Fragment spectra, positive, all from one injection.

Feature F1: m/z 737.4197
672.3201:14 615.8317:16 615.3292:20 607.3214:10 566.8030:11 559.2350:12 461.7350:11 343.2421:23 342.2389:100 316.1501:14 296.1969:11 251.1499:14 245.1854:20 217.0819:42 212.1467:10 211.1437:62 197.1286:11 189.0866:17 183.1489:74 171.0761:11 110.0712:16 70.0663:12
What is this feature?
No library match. Formula: undetermined. Eluted at 4.5 min.

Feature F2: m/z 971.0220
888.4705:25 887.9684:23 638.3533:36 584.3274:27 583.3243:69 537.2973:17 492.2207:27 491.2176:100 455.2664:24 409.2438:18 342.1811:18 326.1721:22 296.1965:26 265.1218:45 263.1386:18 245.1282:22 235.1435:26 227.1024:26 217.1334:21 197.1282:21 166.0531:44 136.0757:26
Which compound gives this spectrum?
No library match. Formula: undetermined. Fragments with one fitting formula: 136.0757 C8H10NO+. Eluted at 4.5 min.

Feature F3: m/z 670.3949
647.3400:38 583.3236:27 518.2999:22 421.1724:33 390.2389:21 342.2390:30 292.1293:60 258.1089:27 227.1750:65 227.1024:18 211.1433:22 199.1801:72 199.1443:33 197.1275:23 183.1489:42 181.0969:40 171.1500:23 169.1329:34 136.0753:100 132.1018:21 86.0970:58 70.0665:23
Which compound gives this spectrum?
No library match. Formula: undetermined. Fragments with one fitting formula: 132.1018 C6H14NO2+, 86.0970 C5H12N+. Eluted at 4.5 min.

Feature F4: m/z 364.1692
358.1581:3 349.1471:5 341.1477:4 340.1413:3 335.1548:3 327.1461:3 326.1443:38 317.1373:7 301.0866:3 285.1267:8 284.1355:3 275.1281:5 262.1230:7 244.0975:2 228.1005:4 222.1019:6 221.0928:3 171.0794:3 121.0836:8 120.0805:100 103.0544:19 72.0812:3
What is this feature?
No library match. Formula: undetermined. Fragments with one fitting formula: 103.0544 C8H7+. Eluted at 4.4 min.

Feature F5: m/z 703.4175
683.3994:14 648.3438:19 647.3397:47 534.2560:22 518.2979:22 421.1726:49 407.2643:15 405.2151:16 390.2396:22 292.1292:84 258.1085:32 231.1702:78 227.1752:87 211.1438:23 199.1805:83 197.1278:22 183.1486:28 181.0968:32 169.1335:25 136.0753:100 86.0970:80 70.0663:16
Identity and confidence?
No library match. Formula: undetermined. Fragments with one fitting formula: 169.1335 C9H17N2O+, 86.0970 C5H12N+. Eluted at 4.6 min.

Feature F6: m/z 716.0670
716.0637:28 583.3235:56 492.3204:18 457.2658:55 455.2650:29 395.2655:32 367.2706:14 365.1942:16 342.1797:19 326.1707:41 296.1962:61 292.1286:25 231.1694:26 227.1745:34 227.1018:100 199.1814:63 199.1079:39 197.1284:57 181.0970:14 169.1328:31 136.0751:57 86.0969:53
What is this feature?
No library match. Formula: undetermined. Fragments with one fitting formula: 86.0969 C5H12N+. Eluted at 4.6 min.

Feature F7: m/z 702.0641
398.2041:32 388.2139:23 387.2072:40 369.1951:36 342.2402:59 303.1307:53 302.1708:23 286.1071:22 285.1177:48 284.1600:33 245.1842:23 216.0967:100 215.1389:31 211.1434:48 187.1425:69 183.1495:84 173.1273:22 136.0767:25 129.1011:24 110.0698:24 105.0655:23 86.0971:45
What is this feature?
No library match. Formula: undetermined. Fragments with one fitting formula: 105.0655 C3H9N2O2+, 86.0971 C5H12N+. Eluted at 4.7 min.

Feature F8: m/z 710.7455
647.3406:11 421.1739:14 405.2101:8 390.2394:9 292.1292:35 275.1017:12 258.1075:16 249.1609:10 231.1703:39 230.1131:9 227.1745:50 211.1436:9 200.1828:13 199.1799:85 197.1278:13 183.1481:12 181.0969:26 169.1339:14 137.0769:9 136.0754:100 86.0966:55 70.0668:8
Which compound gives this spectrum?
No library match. Formula: undetermined. Fragments with one fitting formula: 169.1339 C9H17N2O+, 86.0966 C5H12N+. Eluted at 4.6 min.

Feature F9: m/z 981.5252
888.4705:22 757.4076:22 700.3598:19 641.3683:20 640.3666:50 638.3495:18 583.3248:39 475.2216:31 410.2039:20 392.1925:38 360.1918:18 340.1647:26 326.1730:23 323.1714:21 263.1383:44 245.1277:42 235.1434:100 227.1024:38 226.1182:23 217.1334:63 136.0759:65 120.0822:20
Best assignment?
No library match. Formula: undetermined. Fragments with one fitting formula: 136.0759 C8H10NO+. Eluted at 4.6 min.

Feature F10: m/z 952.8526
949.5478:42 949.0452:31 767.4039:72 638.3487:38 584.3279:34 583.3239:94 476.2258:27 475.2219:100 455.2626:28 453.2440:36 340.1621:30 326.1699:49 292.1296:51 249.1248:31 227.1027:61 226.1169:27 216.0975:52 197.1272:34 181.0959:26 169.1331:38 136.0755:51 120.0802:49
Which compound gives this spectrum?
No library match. Formula: undetermined. Eluted at 4.6 min.

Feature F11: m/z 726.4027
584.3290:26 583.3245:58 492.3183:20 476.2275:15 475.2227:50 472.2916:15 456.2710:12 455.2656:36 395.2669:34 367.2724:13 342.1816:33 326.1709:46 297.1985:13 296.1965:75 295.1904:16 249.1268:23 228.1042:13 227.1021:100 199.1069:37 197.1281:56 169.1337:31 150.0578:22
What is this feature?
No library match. Formula: undetermined. Fragments with one fitting formula: 169.1337 C9H17N2O+. Eluted at 4.5 min.

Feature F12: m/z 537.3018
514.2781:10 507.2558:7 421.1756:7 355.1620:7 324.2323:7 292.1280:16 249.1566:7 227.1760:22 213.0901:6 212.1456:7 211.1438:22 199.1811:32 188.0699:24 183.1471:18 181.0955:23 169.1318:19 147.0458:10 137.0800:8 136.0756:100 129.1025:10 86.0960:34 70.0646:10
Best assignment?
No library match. Formula: undetermined. Fragments with one fitting formula: 136.0756 C8H10NO+, 86.0960 C5H12N+, 70.0646 C4H8N+. Eluted at 4.6 min.

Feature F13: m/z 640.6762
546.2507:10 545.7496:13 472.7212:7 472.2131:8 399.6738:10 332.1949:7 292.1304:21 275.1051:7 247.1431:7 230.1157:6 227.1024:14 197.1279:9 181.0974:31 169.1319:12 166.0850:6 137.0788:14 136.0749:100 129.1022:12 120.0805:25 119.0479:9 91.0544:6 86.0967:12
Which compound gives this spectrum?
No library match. Formula: undetermined. Fragments with one fitting formula: 91.0544 C7H7+, 86.0967 C5H12N+. Eluted at 4.4 min.

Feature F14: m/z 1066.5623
1066.5608:59[C56H76N9O12+ (precursor)] 888.4720:9 887.4661:18 821.4285:10 820.4247:22 788.3981:10 750.3912:35 749.3876:75 570.2927:25 562.3030:15 534.3080:9 506.2693:25 505.2664:100 471.2238:22 415.2338:9 326.1706:46 318.1813:11[C17H24N3O3+] 316.1661:9 279.1701:13[C15H23N2O3+] 245.1279:13[C14H17N2O2+] 227.1026:25 217.1335:14[C13H17N2O+]
Best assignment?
Likely formula C56H75N9O12 ([M+H]+, ion C56H76N9O12+). Class: Carboxylic acids and derivatives. Estimated probability 0.73. Eluted at 4.7 min.
Structure candidates for C56H75N9O12 [M+H]+, most likely first: COC(=O)C(Cc1ccccc1)NC(=O)C(NC(=O)C(CCC(=O)O)NC(=O)C1CCCN1C(=O)C(Cc1ccccc1)NC(=O)C1CCCN1C(=O)C(C)NC(=O)C(NC(=O)C(N)Cc1ccccc1)C(C)C)C(C)C (in silico) (15%); not listed (85%)

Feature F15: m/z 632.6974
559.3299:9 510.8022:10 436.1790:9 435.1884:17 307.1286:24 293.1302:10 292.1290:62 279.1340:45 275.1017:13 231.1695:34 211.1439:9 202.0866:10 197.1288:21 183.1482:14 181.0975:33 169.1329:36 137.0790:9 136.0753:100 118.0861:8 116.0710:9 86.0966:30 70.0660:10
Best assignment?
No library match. Formula: undetermined. Fragments with one fitting formula: 118.0861 C5H12NO2+, 116.0710 C5H10NO2+, 86.0966 C5H12N+. Eluted at 4.5 min.

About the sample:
Organism: Mus musculus
Instrument: impact
This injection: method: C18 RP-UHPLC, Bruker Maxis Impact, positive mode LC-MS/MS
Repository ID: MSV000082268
